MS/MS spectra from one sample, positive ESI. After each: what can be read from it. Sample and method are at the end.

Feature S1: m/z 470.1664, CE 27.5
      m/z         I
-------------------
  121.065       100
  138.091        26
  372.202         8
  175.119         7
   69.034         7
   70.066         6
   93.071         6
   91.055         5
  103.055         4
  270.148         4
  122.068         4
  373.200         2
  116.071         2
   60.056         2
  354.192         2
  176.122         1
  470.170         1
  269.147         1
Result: Small ions: 138.091 C8H12NO+, 121.065 C8H9O+.

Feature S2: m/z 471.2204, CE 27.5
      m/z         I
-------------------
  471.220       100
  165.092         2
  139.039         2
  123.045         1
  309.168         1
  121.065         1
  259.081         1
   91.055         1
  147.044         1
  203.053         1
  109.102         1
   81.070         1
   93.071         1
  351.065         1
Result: Mass differences fit C6H10O5 to 309.168. Small ions: 165.092 C10H13O2+, 139.039 C7H7O3+, 123.045 C7H7O2+.

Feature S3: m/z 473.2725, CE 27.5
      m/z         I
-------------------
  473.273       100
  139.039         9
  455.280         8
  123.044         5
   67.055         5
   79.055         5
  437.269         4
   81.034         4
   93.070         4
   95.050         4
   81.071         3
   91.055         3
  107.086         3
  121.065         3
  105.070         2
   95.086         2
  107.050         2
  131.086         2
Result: Best ion formula, uncertain: C22H42NaO9+. The call may need more than this one scan.

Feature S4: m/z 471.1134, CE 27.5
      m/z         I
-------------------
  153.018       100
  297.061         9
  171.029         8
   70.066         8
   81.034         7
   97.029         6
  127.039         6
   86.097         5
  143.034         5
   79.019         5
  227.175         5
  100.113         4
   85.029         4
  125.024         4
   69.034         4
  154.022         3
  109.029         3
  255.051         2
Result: [M+H]+ of C20H22O13; a weak lead is COc1cc(OC2OC(COC(=O)c3cc(O)c(O)c(O)c3)C(O)C(O)C2O)cc(O)c1O or something close to it.

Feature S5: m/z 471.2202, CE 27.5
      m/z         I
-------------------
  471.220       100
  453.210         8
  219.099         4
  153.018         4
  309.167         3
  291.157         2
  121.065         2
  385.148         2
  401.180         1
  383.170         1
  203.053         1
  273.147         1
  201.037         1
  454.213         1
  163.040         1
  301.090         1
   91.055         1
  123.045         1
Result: Mass differences fit H2O to 453.210, C6H10O5 to 309.167, C6H12O6 to 291.157. Best ion formula, uncertain: C21H36NaO10+.

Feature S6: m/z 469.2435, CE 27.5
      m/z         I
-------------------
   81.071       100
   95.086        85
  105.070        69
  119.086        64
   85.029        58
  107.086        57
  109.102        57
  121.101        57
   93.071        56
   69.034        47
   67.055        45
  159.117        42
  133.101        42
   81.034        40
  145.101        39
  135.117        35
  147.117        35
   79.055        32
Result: Likely formula C24H36O9 ([M+H]+, ion C24H37O9+).

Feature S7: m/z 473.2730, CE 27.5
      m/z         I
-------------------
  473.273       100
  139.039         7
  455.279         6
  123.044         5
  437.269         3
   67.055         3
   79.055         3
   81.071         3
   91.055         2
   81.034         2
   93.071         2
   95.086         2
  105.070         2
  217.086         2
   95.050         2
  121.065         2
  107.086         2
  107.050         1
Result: Small ions: 139.039 C7H7O3+, 123.044 C7H7O2+, 95.086 C7H11+.

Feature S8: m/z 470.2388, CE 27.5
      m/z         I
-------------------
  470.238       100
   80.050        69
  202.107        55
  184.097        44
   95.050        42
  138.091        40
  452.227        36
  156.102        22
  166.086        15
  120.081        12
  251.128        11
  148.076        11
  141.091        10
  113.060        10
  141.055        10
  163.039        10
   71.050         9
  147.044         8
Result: Likely formula C23H35NO9 ([M+H]+, ion C23H36NO9+).

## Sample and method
Organism listed for the study: Persicaria chinensis
Instrument: Q Exactive
Dataset: Reference metabolome of Persicaria chinensis, several tissues, redundant spectra removed
